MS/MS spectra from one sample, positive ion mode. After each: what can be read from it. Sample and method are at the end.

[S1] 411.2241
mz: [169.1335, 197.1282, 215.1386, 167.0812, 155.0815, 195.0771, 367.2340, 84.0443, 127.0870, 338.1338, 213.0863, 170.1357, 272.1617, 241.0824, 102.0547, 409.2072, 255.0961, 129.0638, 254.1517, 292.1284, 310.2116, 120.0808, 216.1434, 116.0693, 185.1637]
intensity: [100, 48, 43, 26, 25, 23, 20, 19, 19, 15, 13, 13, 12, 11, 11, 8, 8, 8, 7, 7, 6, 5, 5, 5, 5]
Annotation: Neutral losses: CO2 to 367.2340. Low-mass fragments fit 102.0547 C4H8NO2+. Formula: undetermined. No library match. RT 3.8 min.

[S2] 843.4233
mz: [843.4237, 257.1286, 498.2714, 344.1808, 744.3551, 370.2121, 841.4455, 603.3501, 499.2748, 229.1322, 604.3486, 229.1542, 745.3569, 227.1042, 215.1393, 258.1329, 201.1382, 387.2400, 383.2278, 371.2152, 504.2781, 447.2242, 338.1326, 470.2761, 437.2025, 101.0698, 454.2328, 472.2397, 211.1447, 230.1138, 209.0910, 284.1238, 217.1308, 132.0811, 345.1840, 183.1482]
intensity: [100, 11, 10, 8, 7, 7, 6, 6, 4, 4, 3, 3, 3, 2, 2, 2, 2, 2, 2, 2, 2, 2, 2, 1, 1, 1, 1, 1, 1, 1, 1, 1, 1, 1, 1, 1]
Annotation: Ion C38H60N8NaO12+, likely [M+Na]+ of C38H60N8O12; structure open. Another ion of the same compound would help confirm this. Confidence 0.79. RT 3.8 min.
Fragment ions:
843.4237: C38H60N8NaO12+ precursor
132.0811: C9H10N+

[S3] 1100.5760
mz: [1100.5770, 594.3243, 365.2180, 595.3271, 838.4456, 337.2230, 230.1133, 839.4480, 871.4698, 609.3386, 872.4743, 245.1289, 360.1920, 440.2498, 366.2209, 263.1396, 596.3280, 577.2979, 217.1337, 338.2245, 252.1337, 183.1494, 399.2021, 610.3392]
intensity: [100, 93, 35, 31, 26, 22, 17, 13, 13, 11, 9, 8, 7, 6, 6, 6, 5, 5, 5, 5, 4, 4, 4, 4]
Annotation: The ion is C55H78N11O13+. Likely class: Carboxylic acids and derivatives. Confidence 0.98. RT 3.9 min.
Fragment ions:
1100.5770: C55H78N11O13+ precursor
217.1337: C13H17N2O+
183.1494: C10H19N2O+

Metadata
Source given for the study: environmental samples
MS platform: maXis
Preparation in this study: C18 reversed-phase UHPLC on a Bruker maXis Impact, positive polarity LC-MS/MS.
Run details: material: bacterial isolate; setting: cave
Project: Cave Bacteria Metabolic Profiling
